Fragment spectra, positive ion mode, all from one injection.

dict(SpectrumId="S1", PrecursorCharge="1+", Pepmass=229.1548, mz=np.array([56.9653, 58.0655, 60.0812, 70.0654, 72.0811, 84.0445, 84.9598, 85.0286, 86.0964, 100.9911, 113.9638, 116.0707, 124.0755, 127.0325, 142.0863, 143.0020, 161.0123, 179.0228, 186.1062, 189.0074, 197.0338, 229.1547]), rel_int=np.array([33, 27, 63, 107, 80, 38, 29, 10, 24, 27, 35, 11, 28, 78, 139, 10, 11, 50, 45, 10, 12, 1000]), assignment=["", "C3H8N+", "C3H10N+", "C4H8N+", "C4H10N+", "C4H6NO+", "", "C4H5O2+", "C5H12N+", "", "", "C5H10NO2+", "C7H10NO+", "", "C7H12NO2+ loss of C4H9NO", "", "", "", "", "", "", "C11H21N2O3+ (precursor)"])
Best ion formula, uncertain: C11H21N2O3+. Likely class: Carboxylic acids and derivatives. Elutes at 0.4 min.

dict(SpectrumId="S2", PrecursorCharge="1+", Pepmass=148.0600, mz=np.array([71.9296, 72.9374, 78.9972, 84.0445, 84.0809, 85.0478, 88.9080, 88.9526, 89.9399, 97.0076, 102.0549, 107.9504, 119.0492, 120.0235, 123.9643, 124.0151, 125.9610, 130.0080, 130.0499, 130.0863, 130.9664, 148.0604]), rel_int=np.array([24, 27, 25, 1000, 115, 35, 30, 43, 113, 106, 269, 97, 34, 65, 34, 21, 77, 57, 288, 45, 150, 43]), assignment=["", "", "", "C4H6NO+ loss of CH2O2 + H2O", "", "", "", "", "", "", "C4H8NO2+ loss of CH2O2", "", "", "", "", "", "", "", "C5H8NO3+ loss of H2O", "", "", "C5H10NO4+ (precursor)"])
Likely glutamic acid, NC(CCC(=O)O)C(=O)O (C5H9NO4, [M+H]+). Likely class: Carboxylic acids and derivatives. This scan alone may not settle the call. Elutes at 0.4 min.
Structure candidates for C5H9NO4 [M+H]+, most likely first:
- glutamic acid, NC(CCC(=O)O)C(=O)O: 0.87
- not listed: 0.13

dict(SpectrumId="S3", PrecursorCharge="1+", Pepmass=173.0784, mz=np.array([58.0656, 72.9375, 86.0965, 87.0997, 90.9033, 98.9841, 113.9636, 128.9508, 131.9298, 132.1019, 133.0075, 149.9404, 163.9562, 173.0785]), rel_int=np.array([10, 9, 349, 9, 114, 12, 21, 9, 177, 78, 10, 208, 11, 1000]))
Not annotated. Elutes at 0.4 min.

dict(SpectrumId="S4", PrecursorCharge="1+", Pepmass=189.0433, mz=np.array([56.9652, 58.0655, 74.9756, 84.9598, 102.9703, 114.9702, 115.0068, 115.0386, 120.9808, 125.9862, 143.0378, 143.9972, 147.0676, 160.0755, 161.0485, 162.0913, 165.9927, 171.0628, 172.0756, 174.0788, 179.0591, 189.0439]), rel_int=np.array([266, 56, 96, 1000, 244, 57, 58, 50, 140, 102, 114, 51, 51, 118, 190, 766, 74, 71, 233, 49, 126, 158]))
Probably not a sample metabolite as such: calcium adduct ion, CaC7H12NONa+. Elutes at 0.4 min.

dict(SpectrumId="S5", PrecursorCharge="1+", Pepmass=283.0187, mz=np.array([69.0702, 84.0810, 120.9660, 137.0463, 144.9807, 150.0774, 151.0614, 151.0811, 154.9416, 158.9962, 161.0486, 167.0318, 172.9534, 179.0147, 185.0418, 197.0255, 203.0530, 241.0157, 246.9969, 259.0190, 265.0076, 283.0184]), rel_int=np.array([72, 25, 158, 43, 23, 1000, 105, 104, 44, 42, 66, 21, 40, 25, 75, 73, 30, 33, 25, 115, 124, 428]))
C6H13NaO9P+; most likely C6H13O9P as [M+Na]+. No structure assigned. Some main peaks are unassigned, so the spectrum may be mixed. Elutes at 0.4 min.

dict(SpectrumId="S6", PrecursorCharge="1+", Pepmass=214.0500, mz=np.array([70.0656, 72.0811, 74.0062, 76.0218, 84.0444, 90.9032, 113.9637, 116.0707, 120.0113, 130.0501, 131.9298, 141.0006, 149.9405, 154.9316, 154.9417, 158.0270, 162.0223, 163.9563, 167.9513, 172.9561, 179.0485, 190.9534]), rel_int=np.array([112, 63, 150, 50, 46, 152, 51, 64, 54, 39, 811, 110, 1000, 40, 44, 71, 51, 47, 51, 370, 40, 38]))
Reads as metal adduct ion. Elutes at 0.4 min.

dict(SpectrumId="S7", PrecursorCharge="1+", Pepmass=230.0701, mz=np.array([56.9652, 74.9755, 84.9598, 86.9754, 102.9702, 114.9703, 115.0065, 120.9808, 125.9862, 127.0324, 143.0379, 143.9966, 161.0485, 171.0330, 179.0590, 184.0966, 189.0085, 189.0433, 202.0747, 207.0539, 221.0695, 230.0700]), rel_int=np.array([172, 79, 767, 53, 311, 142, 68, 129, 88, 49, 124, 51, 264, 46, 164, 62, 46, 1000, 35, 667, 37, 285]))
Probably not a sample metabolite as such: calcium adduct ion, CaC8H16NO4+. Elutes at 0.4 min.

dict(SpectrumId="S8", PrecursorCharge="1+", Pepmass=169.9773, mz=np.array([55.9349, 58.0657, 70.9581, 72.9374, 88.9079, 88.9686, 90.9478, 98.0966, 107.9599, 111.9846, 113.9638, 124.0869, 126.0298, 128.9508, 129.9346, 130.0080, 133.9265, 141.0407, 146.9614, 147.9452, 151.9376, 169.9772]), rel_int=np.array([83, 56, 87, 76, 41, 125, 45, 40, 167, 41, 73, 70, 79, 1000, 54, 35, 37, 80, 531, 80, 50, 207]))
Reads as inorganic or metal-containing ion. Elutes at 0.4 min.

dict(SpectrumId="S9", PrecursorCharge="1+", Pepmass=313.1397, mz=np.array([84.0806, 84.9598, 86.0967, 100.1340, 120.9661, 126.0543, 139.9650, 148.0753, 160.0758, 161.0791, 177.1022, 177.1679, 181.0100, 259.9535, 295.0193, 295.1295, 313.1419]), rel_int=np.array([21, 26, 23, 23, 43, 52, 25, 37, 1000, 34, 113, 22, 46, 22, 169, 320, 28]), assignment=["", "", "", "", "", "C6H8NO2+", "", "", "C10H10NO+", "", "C10H13N2O+", "", "", "", "", "C14H19N2O5+ loss of H2O", "C14H21N2O6+ (precursor)"])
C14H21N2O6+; most likely C14H20N2O6 as [M+H]+. No structure assigned. This scan alone may not settle the call. Elutes at 0.4 min.

dict(SpectrumId="S10", PrecursorCharge="1+", Pepmass=203.0890, mz=np.array([60.0812, 62.0605, 85.0285, 102.0913, 126.0549, 130.0651, 134.9578, 145.0493, 157.0762, 158.0602, 171.0628, 172.0662, 176.0705, 203.0894]), rel_int=np.array([30, 35, 168, 83, 23, 34, 28, 25, 83, 48, 1000, 40, 42, 283]), assignment=["", "", "C4H5O2+", "", "", "", "", "", "", "", "C6H12NaO4+ loss of CH4O", "", "", "C7H16NaO5+ (precursor)"])
Best ion formula, uncertain: C7H16NaO5+. Elutes at 0.4 min.

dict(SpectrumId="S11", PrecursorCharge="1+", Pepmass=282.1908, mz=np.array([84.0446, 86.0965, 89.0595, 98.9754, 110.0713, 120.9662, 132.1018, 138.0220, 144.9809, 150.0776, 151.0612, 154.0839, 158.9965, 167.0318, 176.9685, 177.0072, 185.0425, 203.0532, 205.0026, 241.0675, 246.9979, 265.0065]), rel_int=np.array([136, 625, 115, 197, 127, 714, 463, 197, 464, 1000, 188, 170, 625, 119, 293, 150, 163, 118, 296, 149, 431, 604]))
Best ion formula, uncertain: C12H28NO6+. The call may need more than this one scan. Some main peaks are unassigned, so the spectrum may be mixed. Elutes at 0.4 min.

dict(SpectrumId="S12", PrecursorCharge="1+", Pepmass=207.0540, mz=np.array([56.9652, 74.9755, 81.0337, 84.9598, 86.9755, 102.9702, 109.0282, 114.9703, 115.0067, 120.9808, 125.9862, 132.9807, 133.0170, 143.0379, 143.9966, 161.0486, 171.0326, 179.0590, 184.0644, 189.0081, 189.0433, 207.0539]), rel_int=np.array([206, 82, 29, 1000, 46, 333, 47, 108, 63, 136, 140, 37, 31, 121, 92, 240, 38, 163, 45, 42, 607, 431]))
Probably not a sample metabolite as such: calcium adduct ion, CaC6H15O5+. Elutes at 0.4 min.

dict(SpectrumId="S13", PrecursorCharge="1+", Pepmass=152.1070, mz=np.array([70.9421, 70.9581, 88.9524, 92.9002, 107.0855, 107.9598, 110.0349, 111.9683, 124.1120, 125.1155, 128.9863, 129.9784, 133.9267, 134.0599, 134.0963, 136.0140, 152.1069]), rel_int=np.array([116, 21, 33, 92, 81, 26, 73, 218, 1000, 59, 24, 66, 56, 36, 22, 32, 491]), assignment=["", "", "", "", "C8H11+ loss of CH3NO", "", "", "", "C8H14N+ loss of CO", "", "", "", "", "", "", "", "C9H14NO+ (precursor)"])
C9H14NO+; most likely C9H13NO as [M+H]+. No structure assigned. Elutes at 0.4 min.

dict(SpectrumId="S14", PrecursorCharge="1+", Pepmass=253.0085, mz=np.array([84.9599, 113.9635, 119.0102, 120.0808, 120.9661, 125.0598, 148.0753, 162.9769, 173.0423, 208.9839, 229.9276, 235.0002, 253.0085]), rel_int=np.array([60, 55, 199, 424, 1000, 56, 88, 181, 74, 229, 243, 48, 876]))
Neutral losses: C5H8O4 to 120.9661. Elutes at 0.4 min.

dict(SpectrumId="S15", PrecursorCharge="1+", Pepmass=247.1288, mz=np.array([55.0548, 72.0811, 84.0445, 102.0546, 118.0862, 130.0498, 156.1020, 184.0967, 230.1022, 247.1295]), rel_int=np.array([27, 1000, 430, 22, 738, 199, 59, 284, 163, 153]), assignment=["", "C4H10N+ valine immonium", "C4H6NO+", "", "C5H12NO2+ (piece *NC(C(=O)O)C(C)C)", "C5H8NO3+ (piece *C(=O)CCC(N)C(=O)O)", "C8H14NO2+ loss of C2H5NO3", "C9H14NO3+ loss of CH5NO2", "C10H16NO5+ loss of NH3", "C10H19N2O5+ (precursor)"])
Likely gamma-glutamylvaline, CC(C)C(NC(=O)CCC(N)C(=O)O)C(=O)O (C10H18N2O5, [M+H]+). Likely class: Carboxylic acids and derivatives. Elutes at 0.5 min.
Structure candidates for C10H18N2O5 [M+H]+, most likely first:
- gamma-glutamylvaline, CC(C)C(NC(=O)CCC(N)C(=O)O)C(=O)O: 0.71
- 2-amino-5-[[(1S)-1-carboxybutyl]amino]-5-oxopentanoic acid, CCCC(NC(=O)CCC(N)C(=O)O)C(=O)O: 0.04
- not listed: 0.25

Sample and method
Source: Mus musculus
Instrument: Q Exactive
Method: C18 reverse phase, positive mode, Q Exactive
Material: serum
Extract: methanol-water (4:1)
Treatment: control (no sleep deprivation)
Strain: C57BL/6N
Health: healthy
Title: ONR Primary - plasma
